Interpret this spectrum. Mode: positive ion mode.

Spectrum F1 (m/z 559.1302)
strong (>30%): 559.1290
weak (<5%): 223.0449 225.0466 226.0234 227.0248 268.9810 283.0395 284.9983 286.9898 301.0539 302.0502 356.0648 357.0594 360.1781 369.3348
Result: Tentative composition C26H25ClN6NaO3S+. This scan alone may not settle the call. RT 6.2 min.
Ranked candidates for C26H25ClN6O3S [M+Na]+: 0.08 N#CCCN(C1CCCC1)S(=O)(=O)c1ccc(Nc2ncc3c(n2)-c2ccc(Cl)cc2NC(=O)C3)cc1 | 0.03 [C-]#[N+]CCN(C1CCCC1)S(=O)(=O)c1ccc(Nc2ncc3c(n2)-c2ccc(Cl)cc2NC(=O)C3)cc1 | 0.89 something else

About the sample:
Organism or sample type: Staphylococcus sp.
MS platform: impact HD
Sample metadata: material: culture extract of skin isolate; extract: SPE HLB, 100% MeOH elution; medium: TSB; setting: human skin isolate
Data set: Human Skin Microbiome Isolates
